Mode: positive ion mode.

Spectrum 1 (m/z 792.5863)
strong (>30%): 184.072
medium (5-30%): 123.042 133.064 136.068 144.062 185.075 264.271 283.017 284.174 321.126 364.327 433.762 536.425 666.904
Probably PC O-38:6, C46H82NO7P, as [M+H]+. Eluted at 7.2 min.
Fragment ions: m/z 133.064 C9H9O+; m/z 123.042 C7H7O2+

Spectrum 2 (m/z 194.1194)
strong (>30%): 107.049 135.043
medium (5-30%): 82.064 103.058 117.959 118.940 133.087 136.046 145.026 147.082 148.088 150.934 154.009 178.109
Not annotated. Eluted at 7.8 min.

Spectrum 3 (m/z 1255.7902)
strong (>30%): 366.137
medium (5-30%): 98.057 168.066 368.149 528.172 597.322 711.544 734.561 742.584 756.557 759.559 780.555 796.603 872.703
C62H115N2O23+; most likely C62H114N2O23 as [M+H]+. No structure assigned. Eluted at 8.8 min.
Structure candidates for C62H114N2O23 [M+H]+, most likely first: GA1 d18:1/18:0, CCCCCCCCCCCCCC=CC(O)C(COC1OC(CO)C(OC2OC(CO)C(OC3OC(CO)C(O)C(OC4OC(CO)C(O)C(O)C4O)C3NC(C)=O)C(O)C2O)C(O)C1O)NC(=O)CCCCCCCCCCCCCCCCC 0.20; GA1 d20:0/16:1, CCCCCCCCCC=CCCCCC(=O)NC(COC1OC(CO)C(OC2OC(CO)C(OC3OC(CO)C(O)C(OC4OC(CO)C(O)C(O)C4O)C3NC(C)=O)C(O)C2O)C(O)C1O)C(O)CCCCCCCCCCCCCCCCC 0.04; CCCCCCCCCCCCCC=CC(O)C(COC1OC(CO)C(OC2OC(CO)C(OC3OC(CO)C(OC4OC(CO)C(O)C(O)C4O)C(O)C3NC(C)=O)C(O)C2O)C(O)C1O)NC(=O)CCCCCCCCCCCCCCCCC 0.04; GA1 d18:0/30:6, CCCCCCCCC=CCCCCCCCC(=O)NC(COC1OC(CO)C(OC2OC(CO)C(OC3OC(CO)C(O)C(OC4OC(CO)C(O)C(O)C4O)C3NC(C)=O)C(O)C2O)C(O)C1O)C(O)CCCCCCCCCCCCCCC 0.03; not listed 0.69
Fragment ions: m/z 780.555 C44H78NO10+; m/z 756.557 C42H78NO10+; m/z 742.584 C42H80NO9+; m/z 368.149 C21H22NO5+; m/z 366.137 C14H24NO10+; m/z 168.066 C8H10NO3+

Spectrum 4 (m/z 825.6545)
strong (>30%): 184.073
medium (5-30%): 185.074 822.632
Probably PC O-40:4, C48H90NO7P, as [M+H]+. What was isolated is the M+1 isotope of that ion. Eluted at 10.4 min.

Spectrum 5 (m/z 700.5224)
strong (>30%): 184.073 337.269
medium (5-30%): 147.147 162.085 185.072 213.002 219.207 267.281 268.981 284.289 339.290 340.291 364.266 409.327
The ion is C39H75NO7P+. Likely class: Glycerophospholipids. A better scan would help confirm this. Eluted at 12.1 min.
Fragment ions: m/z 409.327 C25H45O4+; m/z 339.290 C21H39O3+

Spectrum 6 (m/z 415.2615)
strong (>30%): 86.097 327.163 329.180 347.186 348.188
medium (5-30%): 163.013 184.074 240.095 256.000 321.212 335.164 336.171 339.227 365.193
Unknown. Eluted at 13.3 min.

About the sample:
Species: Homo sapiens
Acquired on: maXis
Sample metadata: blank injection
Clinical group: cystic fibrosis
Method: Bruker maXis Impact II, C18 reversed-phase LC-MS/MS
Material: sputum
Extract: ethyl acetate and methanol
Data set: Longitudinal CF Sputum Samples
MassIVE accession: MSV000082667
